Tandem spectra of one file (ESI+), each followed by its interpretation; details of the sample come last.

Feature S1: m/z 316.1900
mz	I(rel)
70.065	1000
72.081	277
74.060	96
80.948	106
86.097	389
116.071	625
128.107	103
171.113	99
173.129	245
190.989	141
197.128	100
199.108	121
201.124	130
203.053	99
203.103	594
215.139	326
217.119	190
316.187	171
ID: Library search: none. No confident formula. Low-mass fragments fit 116.071 C5H10NO2+, 86.097 C5H12N+, 74.060 C3H8NO+, 72.081 C4H10N+, 70.065 C4H8N+. Often a marker: 86.097 (leucine or isoleucine immonium), 70.065 (proline immonium); isomers are possible. Retention 31 s.

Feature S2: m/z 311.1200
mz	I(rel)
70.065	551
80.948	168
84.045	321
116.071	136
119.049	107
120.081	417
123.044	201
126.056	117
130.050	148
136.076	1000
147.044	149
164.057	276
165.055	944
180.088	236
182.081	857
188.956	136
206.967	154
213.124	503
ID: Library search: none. No confident formula. Low-mass fragments fit 130.050 C5H8NO3+, 126.056 C6H8NO2+, 120.081 C8H10N+, 116.071 C5H10NO2+, 84.045 C4H6NO+, 70.065 C4H8N+. Often a marker: 120.081 (phenylalanine immonium), 84.045 (glutamate or glutamine fragment), 70.065 (proline immonium); isomers are possible. Retention 32 s.

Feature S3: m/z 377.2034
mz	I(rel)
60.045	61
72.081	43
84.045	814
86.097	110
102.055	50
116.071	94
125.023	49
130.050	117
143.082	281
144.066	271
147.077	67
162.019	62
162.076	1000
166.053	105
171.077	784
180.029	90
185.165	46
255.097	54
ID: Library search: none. Candidate ion formulas, none certain: C15H29N4O7+ (score 0.09, explains 97%). Low-mass fragments fit 144.066 C6H10NO3+, 130.050 C5H8NO3+, 116.071 C5H10NO2+, 102.055 C4H8NO2+, 86.097 C5H12N+, 84.045 C4H6NO+, 60.045 C2H6NO+. Often a marker: 84.045 (glutamate or glutamine fragment); isomers are possible. Retention 32 s.

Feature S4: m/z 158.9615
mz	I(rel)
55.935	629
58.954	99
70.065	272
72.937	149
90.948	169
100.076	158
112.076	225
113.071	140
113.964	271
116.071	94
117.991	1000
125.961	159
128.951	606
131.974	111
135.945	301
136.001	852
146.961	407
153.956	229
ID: Reads as inorganic or metal-containing ion. (p = 0.80). Retention 33 s.

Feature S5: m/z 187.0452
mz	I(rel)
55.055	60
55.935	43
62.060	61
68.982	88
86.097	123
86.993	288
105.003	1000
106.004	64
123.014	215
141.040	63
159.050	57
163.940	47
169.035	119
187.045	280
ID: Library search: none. No confident formula. Losses from the precursor: H2O to 169.035. Retention 33 s.

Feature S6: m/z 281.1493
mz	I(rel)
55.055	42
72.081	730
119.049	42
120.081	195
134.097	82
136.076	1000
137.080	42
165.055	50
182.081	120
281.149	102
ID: Tentatively Val-Tyr, CC(C)C(N)C(=O)NC(Cc1ccc(O)cc1)C(=O)O or a related isomer (C14H20N2O4, [M+H]+). Class: Carboxylic acids and derivatives. (p = 0.68). Retention 33 s.
Possible structures for C14H20N2O4 [M+H]+ (probability): Val-Tyr, CC(C)C(N)C(=O)NC(Cc1ccc(O)cc1)C(=O)O, p=22%; Tyrosyl-Valine, CC(C)C(NC(=O)C(N)Cc1ccc(O)cc1)C(=O)O, p=5%; other, p=73%
Peak assignments: 281.149 = C14H21N2O4+ precursor; 182.081 = C9H12NO3+; 165.055 = C9H9O3+; 136.076 = C8H10NO+; 134.097 = C9H12N+; 120.081 = C8H10N+; 119.049 = C8H7O+; 72.081 = C4H10N+; 55.055 = C4H7+

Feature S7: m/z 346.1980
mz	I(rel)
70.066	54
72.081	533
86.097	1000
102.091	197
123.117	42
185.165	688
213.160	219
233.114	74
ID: Tentatively Leu-Asp-Val, CC(C)CC(N)C(=O)NC(CC(=O)O)C(=O)NC(C(=O)O)C(C)C or a related isomer (C15H27N3O6, [M+H]+). Class: Polypeptides. (p = 0.51). Retention 33 s.
Peak assignments: 233.114 = C9H17N2O5+; 213.160 = C11H21N2O2+; 185.165 = C10H21N2O+; 123.117 = C9H15+; 102.091 = C5H12NO+; 86.097 = C5H12N+; 72.081 = C4H10N+; 70.066 = C4H8N+

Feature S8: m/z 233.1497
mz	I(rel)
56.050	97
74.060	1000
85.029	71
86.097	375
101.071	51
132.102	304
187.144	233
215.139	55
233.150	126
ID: C10H21N2O4+; most likely C10H20N2O4 as [M+H]+. No structure assigned. Class: Carboxylic acids and derivatives. (p = 0.99). Retention 34 s.
Possible structures for C10H20N2O4 [M+H]+ (probability): Threonylleucine, CC(C)CC(NC(=O)C(N)C(C)O)C(=O)O, p=30%; Thr-Ile, CCC(C)C(NC(=O)C(N)C(C)O)C(=O)O, p=10%; other, p=60%
Peak assignments: 233.150 = C10H21N2O4+ precursor; 215.139 = C10H19N2O3+; 187.144 = C9H19N2O2+; 132.102 = C6H14NO2+; 101.071 = C4H9N2O+; 86.097 = C5H12N+; 85.029 = C4H5O2+; 74.060 = C3H8NO+; 56.050 = C3H6N+

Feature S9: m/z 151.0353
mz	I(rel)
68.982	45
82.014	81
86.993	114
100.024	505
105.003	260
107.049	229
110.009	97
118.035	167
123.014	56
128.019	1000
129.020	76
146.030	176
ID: Probably not a sample metabolite as such: magnesium adduct ion, MgC5H7N2O2+. (p = 0.79). Retention 34 s.

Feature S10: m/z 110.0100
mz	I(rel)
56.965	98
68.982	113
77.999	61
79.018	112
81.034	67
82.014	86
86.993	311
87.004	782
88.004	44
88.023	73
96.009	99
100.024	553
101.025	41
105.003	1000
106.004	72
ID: Probably not a sample metabolite as such: magnesium adduct ion, MgC3H4NO2+. (p = 0.94). Retention 35 s.

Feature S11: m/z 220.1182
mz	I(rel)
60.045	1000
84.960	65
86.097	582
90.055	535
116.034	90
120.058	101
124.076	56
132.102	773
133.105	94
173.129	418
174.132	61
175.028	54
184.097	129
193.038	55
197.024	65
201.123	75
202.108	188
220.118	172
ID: [M+H]+ of C9H17NO5, probably pantothenic acid, CC(C)(CO)C(O)C(=O)NCCC(=O)O. (p = 0.81). Retention 35 s.
Possible structures for C9H17NO5 [M+H]+ (probability): pantothenic acid, CC(C)(CO)C(O)C(=O)NCCC(=O)O, p=81%; other, p=19%
Peak assignments: 220.118 = C9H18NO5+ precursor; 202.108 = C9H16NO4+; 184.097 = C9H14NO3+; 132.102 = C6H14NO2+; 124.076 = C7H10NO+; 120.058 = C8H8O+•; 116.034 = C4H6NO3+ from *C(=O)NCCC(=O)O; 90.055 = C3H8NO2+; 86.097 = C5H12N+; 60.045 = C2H6NO+

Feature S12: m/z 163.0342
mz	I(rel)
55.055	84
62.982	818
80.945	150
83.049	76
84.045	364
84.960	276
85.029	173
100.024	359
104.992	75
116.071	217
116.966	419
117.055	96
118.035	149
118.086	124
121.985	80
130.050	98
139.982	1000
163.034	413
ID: Reads as inorganic or metal-containing ion. This scan alone may not settle the call. (p = 0.76). Retention 35 s.

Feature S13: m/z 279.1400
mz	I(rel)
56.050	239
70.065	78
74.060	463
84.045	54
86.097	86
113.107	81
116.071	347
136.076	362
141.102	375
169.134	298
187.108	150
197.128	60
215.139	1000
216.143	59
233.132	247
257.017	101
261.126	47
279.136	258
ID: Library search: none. No confident formula. Low-mass fragments fit 74.060 C3H8NO+, 70.065 C4H8N+, 56.050 C3H6N+. Retention 36 s.

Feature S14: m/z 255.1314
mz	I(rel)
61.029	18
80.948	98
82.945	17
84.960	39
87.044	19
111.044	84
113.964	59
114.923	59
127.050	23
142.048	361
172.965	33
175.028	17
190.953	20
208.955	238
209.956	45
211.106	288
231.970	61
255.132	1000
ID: Best ion formula, uncertain: C10H20N2NaO4+. Class: Carboxylic acids and derivatives. (p = 0.79). Retention 37 s.
Peak assignments: 255.132 = C10H20N2NaO4+ precursor; 211.106 = C8H16N2NaO3+; 142.048 = C4H9NNaO3+; 127.050 = C5H7N2O2+; 111.044 = C6H7O2+; 87.044 = C4H7O2+; 61.029 = C2H5O2+

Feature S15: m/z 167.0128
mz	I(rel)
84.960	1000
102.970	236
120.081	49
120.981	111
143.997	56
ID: Reads as inorganic or metal-containing ion. (p = 0.80). Retention 37 s.

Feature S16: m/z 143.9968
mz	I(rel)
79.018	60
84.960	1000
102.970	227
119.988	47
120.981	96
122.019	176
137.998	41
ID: Reads as inorganic or metal-containing ion. (p = 0.80). Retention 38 s.

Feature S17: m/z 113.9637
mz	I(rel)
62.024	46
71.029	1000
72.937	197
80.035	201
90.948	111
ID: Probably not a sample metabolite as such: iron adduct ion, FeC2H4NO+. This scan alone may not settle the call. (p = 0.93). Retention 39 s.

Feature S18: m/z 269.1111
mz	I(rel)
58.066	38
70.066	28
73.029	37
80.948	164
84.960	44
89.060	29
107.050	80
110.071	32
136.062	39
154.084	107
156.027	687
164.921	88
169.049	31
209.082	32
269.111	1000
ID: C10H18N2NaO5+; most likely C10H18N2O5 as [M+Na]+. No structure assigned. This scan alone may not settle the call. (p = 0.91). Retention 39 s.
Peak assignments: 269.111 = C10H18N2NaO5+ precursor; 169.049 = C8H9O4+; 156.027 = C4H7NNaO4+; 154.084 = C6H13NNaO2+; 107.050 = C7H7O+; 89.060 = C4H9O2+; 73.029 = C3H5O2+; 70.066 = C4H8N+; 58.066 = C3H8N+

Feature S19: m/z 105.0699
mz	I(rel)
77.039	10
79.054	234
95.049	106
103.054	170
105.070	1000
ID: Composition C8H9+; not identified further. Retention 39 s.

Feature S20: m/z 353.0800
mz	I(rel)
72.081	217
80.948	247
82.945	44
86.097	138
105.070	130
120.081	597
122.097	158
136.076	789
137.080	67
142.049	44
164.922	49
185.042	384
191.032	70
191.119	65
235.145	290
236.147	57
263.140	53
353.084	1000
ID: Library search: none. No confident formula. Low-mass fragments fit 122.097 C8H12N+, 120.081 C8H10N+, 105.070 C8H9+, 86.097 C5H12N+, 72.081 C4H10N+. Often a marker: 120.081 (phenylalanine immonium), 86.097 (leucine or isoleucine immonium); isomers are possible. Retention 40 s.

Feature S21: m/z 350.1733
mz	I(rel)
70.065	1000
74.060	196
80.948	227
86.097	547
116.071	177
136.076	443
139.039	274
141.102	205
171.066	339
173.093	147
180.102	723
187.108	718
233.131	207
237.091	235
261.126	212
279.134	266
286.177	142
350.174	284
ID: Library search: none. No confident formula. Low-mass fragments fit 116.071 C5H10NO2+, 86.097 C5H12N+, 74.060 C3H8NO+, 70.065 C4H8N+. Often a marker: 86.097 (leucine or isoleucine immonium), 70.065 (proline immonium); isomers are possible. Retention 40 s.

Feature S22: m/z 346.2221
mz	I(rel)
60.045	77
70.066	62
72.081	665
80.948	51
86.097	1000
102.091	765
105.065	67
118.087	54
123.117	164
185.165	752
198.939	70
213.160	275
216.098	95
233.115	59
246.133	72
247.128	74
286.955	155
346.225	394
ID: C17H32NO6+; most likely C17H31NO6 as [M+H]+. No structure assigned. This scan alone may not settle the call. (p = 0.71). Retention 41 s.
Possible structures for C17H31NO6 [M+H]+ (probability): COC(=O)CC(OCCN1C(C)(C)CC(O)CC1(C)C)C(=O)OC, p=9%; CC1(C)CC(O)CC(C)(C)N1CCOC(=O)CCC(=O)OCCO (in silico), p=6%; CC1(C)CC(O)CC(C)(C)N1CCOCCOC(=O)CCC(=O)O (in silico), p=3%; other, p=82%
Peak assignments: 346.225 = C17H32NO6+ precursor; 246.133 = C11H20NO5+; 123.117 = C9H15+; 118.087 = C5H12NO2+; 102.091 = C5H12NO+; 86.097 = C5H12N+; 72.081 = C4H10N+; 70.066 = C4H8N+; 60.045 = C2H6NO+

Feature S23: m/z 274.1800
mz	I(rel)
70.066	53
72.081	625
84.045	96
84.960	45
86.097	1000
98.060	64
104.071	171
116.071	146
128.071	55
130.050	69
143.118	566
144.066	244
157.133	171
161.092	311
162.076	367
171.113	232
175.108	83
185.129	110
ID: Best ion formula, uncertain: C17H24NO2+. This scan alone may not settle the call. Much of the strong signal is not assigned to this ion. Retention 41 s.

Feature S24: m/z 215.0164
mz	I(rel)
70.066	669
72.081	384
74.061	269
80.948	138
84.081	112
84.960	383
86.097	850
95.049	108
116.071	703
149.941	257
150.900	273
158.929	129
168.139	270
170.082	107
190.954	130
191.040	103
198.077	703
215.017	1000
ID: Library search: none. No confident formula. Retention 41 s.

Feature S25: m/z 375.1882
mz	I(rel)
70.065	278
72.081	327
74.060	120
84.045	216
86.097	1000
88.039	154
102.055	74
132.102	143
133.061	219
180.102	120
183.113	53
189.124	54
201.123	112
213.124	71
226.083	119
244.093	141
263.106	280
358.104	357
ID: Tentatively Asn-Glu-Ile, CCC(C)C(NC(=O)C(CCC(=O)O)NC(=O)C(N)CC(N)=O)C(=O)O or a related isomer (C15H26N4O7, [M+H]+). This scan alone may not settle the call. (p = 0.51). Retention 42 s.
Peak assignments: 244.093 = C9H14N3O5+; 226.083 = C9H12N3O4+; 213.124 = C10H17N2O3+; 201.123 = C9H17N2O3+; 189.124 = C8H17N2O3+; 183.113 = C9H15N2O2+; 180.102 = C10H14NO2+; 133.061 = C4H9N2O3+; 132.102 = C6H14NO2+; 102.055 = C4H8NO2+; 88.039 = C3H6NO2+; 86.097 = C5H12N+; 84.045 = C4H6NO+; 74.060 = C3H8NO+; 72.081 = C4H10N+; 70.065 = C4H8N+

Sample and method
Source given for the study: environmental samples
Instrument: Q Exactive
Preparation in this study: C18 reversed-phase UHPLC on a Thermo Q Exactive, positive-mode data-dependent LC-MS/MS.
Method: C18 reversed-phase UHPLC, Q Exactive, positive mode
Project: EMP 500 Metabolomics
